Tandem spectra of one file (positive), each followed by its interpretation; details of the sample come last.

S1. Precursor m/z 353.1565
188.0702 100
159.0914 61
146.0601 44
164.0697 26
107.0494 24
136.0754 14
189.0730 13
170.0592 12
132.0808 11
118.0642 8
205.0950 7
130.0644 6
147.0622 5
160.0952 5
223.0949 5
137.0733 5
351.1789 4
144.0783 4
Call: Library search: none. No formula scored well. Small ions: 132.0808 C9H10N+. Observed at 4.5 min.

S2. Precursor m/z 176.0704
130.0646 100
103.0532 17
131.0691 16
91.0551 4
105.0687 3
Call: [M+H]+ of C10H9NO2, probably Indole-3-acetic acid, O=C(O)Cc1c[nH]c2ccccc12. Likely class: Indoles and derivatives. Confidence 0.71. Observed at 3.9 min.
Possible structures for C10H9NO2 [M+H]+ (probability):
  Indole-3-acetic acid, O=C(O)Cc1c[nH]c2ccccc12, p=71%
  none of these, p=29%
Fragment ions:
  91.0551 = C7H7+
  103.0532 = C8H7+
  130.0646 = C9H8N+ indolylmethyl (quinolinium)

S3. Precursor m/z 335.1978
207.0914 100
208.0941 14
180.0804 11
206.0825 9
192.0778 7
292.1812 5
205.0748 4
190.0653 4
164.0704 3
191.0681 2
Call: [M+H]+ of C19H22N6, probably CN1CCN(Cc2ccc(-c3ccccc3-c3nn[nH]n3)cc2)CC1. Confidence 0.75. Observed at 4.2 min.
Possible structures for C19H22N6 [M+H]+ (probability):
  CN1CCN(Cc2ccc(-c3ccccc3-c3nn[nH]n3)cc2)CC1, p=75%
  CCCCC(N)=NCc1ccc(-c2ccccc2-c2nn[nH]n2)cc1, p=3%
  none of these, p=22%
Fragment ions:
  180.0804 = C13H10N+
  205.0748 = C14H9N2+
  207.0914 = C14H11N2+

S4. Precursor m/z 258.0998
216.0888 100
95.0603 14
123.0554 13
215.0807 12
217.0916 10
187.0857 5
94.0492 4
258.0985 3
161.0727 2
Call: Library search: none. Ranked ion formulas (unconfirmed): C11H17ClN3O2+, score 0.09. Precursor loses C2H2O to 216.0888. Observed at 3.9 min.

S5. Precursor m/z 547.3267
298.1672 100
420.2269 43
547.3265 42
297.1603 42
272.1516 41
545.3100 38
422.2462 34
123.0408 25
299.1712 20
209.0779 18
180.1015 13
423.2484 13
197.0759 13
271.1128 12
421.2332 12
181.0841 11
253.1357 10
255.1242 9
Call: Ion formula probably C32H43N4O4+. This scan alone may not settle the call. Confidence 0.72. Observed at 5.0 min.
Fragment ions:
  180.1015 = C10H14NO2+
  271.1128 = C20H15O+
  547.3265 = C32H43N4O4+ precursor

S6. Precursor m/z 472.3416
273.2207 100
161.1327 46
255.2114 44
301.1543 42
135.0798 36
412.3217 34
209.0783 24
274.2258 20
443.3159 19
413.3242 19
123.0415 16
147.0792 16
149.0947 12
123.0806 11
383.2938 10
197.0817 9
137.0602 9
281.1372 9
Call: Ion formula probably C29H46NO4+. Confidence 0.88. Observed at 5.0 min.
Fragment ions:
  135.0798 = C9H11O+
  147.0792 = C10H11O+
  149.0947 = C10H13O+
  161.1327 = C12H17+
  255.2114 = C19H27+
  273.2207 = C19H29O+
  383.2938 = C26H39O2+
  412.3217 = C27H42NO2+
  443.3159 = C28H43O4+

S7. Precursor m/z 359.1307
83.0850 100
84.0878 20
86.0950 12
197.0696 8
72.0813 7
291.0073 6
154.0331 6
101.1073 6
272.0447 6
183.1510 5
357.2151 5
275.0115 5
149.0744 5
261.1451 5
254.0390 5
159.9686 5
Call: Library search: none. No formula scored well. Small ions: 101.1073 C5H13N2+, 86.0950 C5H12N+, 83.0850 C6H11+, 72.0813 C4H10N+. Observed at 0.9 min.

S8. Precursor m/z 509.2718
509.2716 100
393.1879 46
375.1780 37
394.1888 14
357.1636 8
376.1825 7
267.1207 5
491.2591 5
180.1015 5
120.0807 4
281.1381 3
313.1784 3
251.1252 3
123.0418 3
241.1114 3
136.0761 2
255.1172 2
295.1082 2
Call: Ion formula probably C25H42NaO9+. This scan alone may not settle the call. Confidence 0.78. Observed at 4.1 min.
Fragment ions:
  313.1784 = C18H26NaO3+
  375.1780 = C19H28NaO6+
  393.1879 = C19H30NaO7+
  491.2591 = C25H40NaO8+
  509.2716 = C25H42NaO9+ precursor

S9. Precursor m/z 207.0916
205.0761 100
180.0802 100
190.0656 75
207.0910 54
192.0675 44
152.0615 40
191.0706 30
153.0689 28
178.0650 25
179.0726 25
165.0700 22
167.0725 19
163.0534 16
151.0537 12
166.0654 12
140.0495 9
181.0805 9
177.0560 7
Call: Ion formula C14H11N2+; adduct and structure open. Confidence 1.00. Observed at 5.2 min.
Fragment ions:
  140.0495 = C10H6N+
  151.0537 = C12H7+
  153.0689 = C12H9+
  163.0534 = C13H7+
  165.0700 = C13H9+
  166.0654 = C12H8N+
  178.0650 = C13H8N+
  180.0802 = C13H10N+
  190.0656 = C14H8N+
  207.0910 = C14H11N2+ precursor

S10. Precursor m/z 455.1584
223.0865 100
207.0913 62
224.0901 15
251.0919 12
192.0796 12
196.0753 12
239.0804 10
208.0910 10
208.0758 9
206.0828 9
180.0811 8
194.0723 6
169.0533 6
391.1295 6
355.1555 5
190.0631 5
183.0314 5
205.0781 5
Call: Ion formula probably C22H24ClN6O3+. Confidence 0.69. Observed at 4.4 min.
Fragment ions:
  169.0533 = C8H10ClN2+
  180.0811 = C13H10N+
  196.0753 = C13H10NO+
  205.0781 = C13H14Cl+
  208.0758 = C14H10NO+

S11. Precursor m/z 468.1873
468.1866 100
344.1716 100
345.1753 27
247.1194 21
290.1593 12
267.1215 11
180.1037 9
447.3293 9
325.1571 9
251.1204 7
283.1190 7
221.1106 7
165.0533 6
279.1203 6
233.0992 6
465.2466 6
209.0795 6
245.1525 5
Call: Ion formula probably C23H26N5O6+. Confidence 0.56. Observed at 4.2 min.
Possible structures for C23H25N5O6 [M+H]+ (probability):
  COc1cc2nc(N3CCN(C(=O)C4COc5cc(O)ccc5O4)CC3)nc(N)c2cc1OC, p=40%
  COc1cc2nc(N3CCN(C(=O)C4COc5ccc(O)cc5O4)CC3)nc(N)c2cc1OC, p=9%
  none of these, p=51%
Fragment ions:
  165.0533 = C9H9O3+
  245.1525 = C16H21O2+
  251.1204 = C9H19N2O6+
  468.1866 = C23H26N5O6+ precursor

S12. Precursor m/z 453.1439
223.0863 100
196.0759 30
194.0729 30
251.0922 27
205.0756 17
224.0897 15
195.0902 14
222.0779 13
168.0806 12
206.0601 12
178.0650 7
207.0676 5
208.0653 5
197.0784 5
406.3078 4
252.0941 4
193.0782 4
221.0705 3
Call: Tentatively CCCCc1nc(Cl)c(C(=O)O)n1Cc1ccc(-c2ccc(O)cc2-c2nn[nH]n2)cc1 or a related isomer (C22H21ClN6O3, [M+H]+). Confidence 0.52. Observed at 5.3 min.
Possible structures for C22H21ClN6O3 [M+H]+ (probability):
  CCCCc1nc(Cl)c(C(=O)O)n1Cc1ccc(-c2ccccc2-c2nn[nH]n2)c(O)c1 (in silico), p=9%
  CCCCc1nc(Cl)c(C(=O)O)n1Cc1ccc(-c2ccc(O)cc2-c2nn[nH]n2)cc1, p=8%
  CCCCc1nc(Cl)c(C(=O)O)n1Cc1ccc(-c2cc(O)ccc2-c2nn[nH]n2)cc1 (in silico), p=4%
  none of these, p=79%
Fragment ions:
  168.0806 = C12H10N+
  178.0650 = C13H8N+
  194.0729 = C11H13ClN+
  196.0759 = C13H10NO+
  206.0601 = C14H8NO+

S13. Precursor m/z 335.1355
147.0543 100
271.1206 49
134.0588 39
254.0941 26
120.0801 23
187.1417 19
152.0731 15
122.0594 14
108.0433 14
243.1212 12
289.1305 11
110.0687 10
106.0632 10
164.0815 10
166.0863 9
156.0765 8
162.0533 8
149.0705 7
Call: Ion C15H19N4O5+, likely [M+H]+ of C15H18N4O5; structure open. Confidence 0.72. Observed at 0.5 min.
Fragment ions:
  106.0632 = C7H8N+
  108.0433 = C6H6NO+
  120.0801 = C8H10N+
  122.0594 = C7H8NO+
  134.0588 = C8H8NO+
  147.0543 = C8H7N2O+
  149.0705 = C8H9N2O+
  156.0765 = C6H10N3O2+
  162.0533 = C9H8NO2+
  164.0815 = C8H10N3O+
  166.0863 = C9H12NO2+
  254.0941 = C14H12N3O2+
  271.1206 = C14H15N4O2+
  289.1305 = C14H17N4O3+

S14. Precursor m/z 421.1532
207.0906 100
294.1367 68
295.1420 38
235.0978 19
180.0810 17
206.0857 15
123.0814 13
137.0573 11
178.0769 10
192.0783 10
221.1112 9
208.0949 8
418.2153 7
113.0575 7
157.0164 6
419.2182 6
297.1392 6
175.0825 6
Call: [M+H]+ of C22H21ClN6O, probably Losartan Carboxaldehyde, CCCCc1nc(Cl)c(C=O)n1Cc1ccc(-c2ccccc2-c2nn[nH]n2)cc1. Confidence 0.82. Observed at 4.5 min.
Possible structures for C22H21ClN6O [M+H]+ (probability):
  Losartan Carboxaldehyde, CCCCc1nc(Cl)c(C=O)n1Cc1ccc(-c2ccccc2-c2nn[nH]n2)cc1, p=82%
  none of these, p=18%
Fragment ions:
  157.0164 = C6H6ClN2O+
  180.0810 = C13H10N+
  192.0783 = C14H10N+
  221.1112 = C9H13N6O+
  294.1367 = C16H16N5O+

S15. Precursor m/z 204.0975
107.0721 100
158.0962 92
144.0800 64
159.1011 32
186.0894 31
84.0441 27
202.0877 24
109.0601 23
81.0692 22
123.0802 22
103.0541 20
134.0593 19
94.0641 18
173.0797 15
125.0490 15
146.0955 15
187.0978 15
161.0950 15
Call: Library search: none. No formula scored well. Observed at 0.5 min.

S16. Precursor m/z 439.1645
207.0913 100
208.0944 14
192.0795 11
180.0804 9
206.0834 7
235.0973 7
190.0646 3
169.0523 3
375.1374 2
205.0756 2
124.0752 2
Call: Tentatively CC(O)CCc1nc(Cl)c(CO)n1Cc1ccc(-c2ccccc2-c2nn[nH]n2)cc1 or a related isomer (C22H23ClN6O2, [M+H]+). Confidence 0.52. Observed at 4.5 min.
Possible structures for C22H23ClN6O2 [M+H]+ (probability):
  CC(O)CCc1nc(Cl)c(CO)n1Cc1ccc(-c2ccccc2-c2nn[nH]n2)cc1, p=41%
  CCCC(O)c1nc(Cl)c(CO)n1Cc1ccc(-c2ccccc2-c2nn[nH]n2)cc1, p=6%
  none of these, p=53%
Fragment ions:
  180.0804 = C13H10N+

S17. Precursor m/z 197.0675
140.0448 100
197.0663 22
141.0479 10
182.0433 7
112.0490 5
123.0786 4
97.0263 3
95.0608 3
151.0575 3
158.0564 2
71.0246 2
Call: [M+H]+ of C7H8N4O3; best candidate, uncertain: 1,7-dimethyluric acid, Cn1c(=O)[nH]c2[nH]c(=O)n(C)c2c1=O. Confidence 0.58. Observed at 0.9 min.
Possible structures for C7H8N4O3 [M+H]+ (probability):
  1,7-dimethyluric acid, Cn1c(=O)[nH]c2[nH]c(=O)n(C)c2c1=O, p=58%
  6,8-dihydroxy-3,7-dimethylpurin-2-one, Cn1c(=O)[nH]c(=O)c2c1[nH]c(=O)n2C, p=3%
  none of these, p=39%
Fragment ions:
  112.0490 = C4H6N3O+
  140.0448 = C5H6N3O2+

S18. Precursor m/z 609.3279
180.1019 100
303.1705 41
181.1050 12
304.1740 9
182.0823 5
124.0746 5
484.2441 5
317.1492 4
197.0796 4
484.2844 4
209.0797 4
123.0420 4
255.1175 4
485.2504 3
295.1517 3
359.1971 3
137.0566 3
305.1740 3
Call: Ion C33H45N4O7+, likely [M+H]+ of C33H44N4O7; structure open. Confidence 0.84. Observed at 5.0 min.
Possible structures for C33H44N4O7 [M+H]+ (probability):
  CCC1=C(C)C(Cc2[nH]c(Cc3[nH]c(CC4NC(=O)C(C)=C4CCO)c(C)c3CCC(=O)O)c(CCC(=O)O)c2C)NC1=O, p=30%
  CC=C1C(=O)NC(Cc2[nH]c(Cc3[nH]c(=CC4NC(=O)C(C)C4CC)c(=CO)c3CCC(=O)O)c(CCC(=O)O)c2C)C1C, p=4%
  CCC1C(=O)NC(Cc2[nH]c(Cc3[nH]c(C=C4NC(=O)C(C)C4CC)c(C)c3CCC(=O)O)c(CCC(=O)O)c2C)C1=CO, p=4%
  none of these, p=62%
Fragment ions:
  124.0746 = C7H10NO+
  180.1019 = C10H14NO2+
  182.0823 = C9H12NO3+

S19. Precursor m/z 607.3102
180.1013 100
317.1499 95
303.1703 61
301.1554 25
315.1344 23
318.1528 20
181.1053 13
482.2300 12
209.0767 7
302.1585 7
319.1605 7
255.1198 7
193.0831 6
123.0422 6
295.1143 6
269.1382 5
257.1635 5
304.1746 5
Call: Ion C33H43N4O7+, likely [M+H]+ of C33H42N4O7; structure open. Confidence 0.81. Observed at 4.8 min.
Fragment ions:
  180.1013 = C10H14NO2+
  257.1635 = C16H21N2O+
  295.1143 = C15H19O6+

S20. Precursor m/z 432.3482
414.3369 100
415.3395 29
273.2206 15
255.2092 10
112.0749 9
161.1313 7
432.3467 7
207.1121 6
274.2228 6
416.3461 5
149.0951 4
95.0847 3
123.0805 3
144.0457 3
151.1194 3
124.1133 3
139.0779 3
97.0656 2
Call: Tentatively CC1CNC2C(C)C3C(CC4C5CCC6CC(O)CCC6(C)C5CCC43C)OC2(O)C1 or a related isomer (C27H45NO3, [M+H]+). Confidence 0.51. Observed at 5.1 min.
Possible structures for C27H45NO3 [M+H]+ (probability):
  CC1CNC2C(C)C3C(CC4C5CCC6CC(O)CCC6(C)C5CCC43C)OC2(O)C1, p=35%
  CC1CNC2(CC1O)OC1CC3C4CCC5CC(O)CCC5(C)C4CCC3(C)C1C2C, p=6%
  Peimine, CC1CCC2N(C1)CC1C3CC4C(CC(O)C5CC(O)CCC54C)C3CCC1C2(C)O, p=3%
  none of these, p=56%
Fragment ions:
  112.0749 = C6H10NO+
  149.0951 = C10H13O+
  161.1313 = C12H17+
  255.2092 = C19H27+
  273.2206 = C19H29O+
  414.3369 = C27H44NO2+
  432.3467 = C27H46NO3+ precursor

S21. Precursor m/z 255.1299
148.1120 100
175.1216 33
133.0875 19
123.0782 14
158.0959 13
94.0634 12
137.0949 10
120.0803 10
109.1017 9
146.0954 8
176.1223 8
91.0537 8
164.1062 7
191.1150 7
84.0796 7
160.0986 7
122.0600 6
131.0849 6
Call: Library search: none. No formula scored well. Small ions: 148.1120 C10H14N+, 84.0796 C5H10N+. Observed at 0.8 min.

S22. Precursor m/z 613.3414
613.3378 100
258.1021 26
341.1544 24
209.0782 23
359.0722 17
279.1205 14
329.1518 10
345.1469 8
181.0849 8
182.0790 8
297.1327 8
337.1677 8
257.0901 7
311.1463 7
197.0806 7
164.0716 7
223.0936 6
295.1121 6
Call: [M+Na]+ of C26H54O14, probably HO-PEG13-OH, OCCOCCOCCOCCOCCOCCOCCOCCOCCOCCOCCOCCOCCO. This ion alone may not settle the call. Confidence 0.78. Observed at 3.9 min.

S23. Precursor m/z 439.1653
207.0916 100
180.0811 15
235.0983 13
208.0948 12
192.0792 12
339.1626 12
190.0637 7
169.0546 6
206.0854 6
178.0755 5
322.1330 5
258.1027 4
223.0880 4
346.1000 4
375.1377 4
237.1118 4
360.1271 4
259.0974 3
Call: Tentatively CC(O)CCc1nc(Cl)c(CO)n1Cc1ccc(-c2ccccc2-c2nn[nH]n2)cc1 or a related isomer (C22H23ClN6O2, [M+H]+). Confidence 0.52. Observed at 5.0 min.
Possible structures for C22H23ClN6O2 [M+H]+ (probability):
  CC(O)CCc1nc(Cl)c(CO)n1Cc1ccc(-c2ccccc2-c2nn[nH]n2)cc1, p=41%
  CCCC(O)c1nc(Cl)c(CO)n1Cc1ccc(-c2ccccc2-c2nn[nH]n2)cc1, p=6%
  none of these, p=53%
Fragment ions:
  180.0811 = C13H10N+

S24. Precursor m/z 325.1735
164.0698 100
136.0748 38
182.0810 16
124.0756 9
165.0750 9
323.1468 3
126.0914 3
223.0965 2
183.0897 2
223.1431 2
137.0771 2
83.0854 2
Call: Ion formula probably C16H25N2O5+. The call may need more than this one scan. Confidence 0.69. Observed at 3.7 min.
Fragment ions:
  124.0756 = C7H10NO+
  136.0748 = C8H10NO+
  164.0698 = C9H10NO2+
  182.0810 = C9H12NO3+

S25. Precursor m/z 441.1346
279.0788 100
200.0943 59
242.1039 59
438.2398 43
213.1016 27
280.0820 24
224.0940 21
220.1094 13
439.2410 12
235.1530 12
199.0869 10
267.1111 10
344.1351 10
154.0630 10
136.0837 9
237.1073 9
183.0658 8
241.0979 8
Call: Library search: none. No formula scored well. Precursor loses C6H10O5 to 279.0788. Observed at 3.5 min.

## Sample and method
Source given for the study: Homo sapiens
MS platform: maXis
Study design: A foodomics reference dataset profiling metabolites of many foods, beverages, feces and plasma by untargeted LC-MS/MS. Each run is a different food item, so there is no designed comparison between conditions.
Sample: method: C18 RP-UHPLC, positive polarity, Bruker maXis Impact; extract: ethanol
Project: CIAO C18-LC-MS/MS Positive Polarity
Accession: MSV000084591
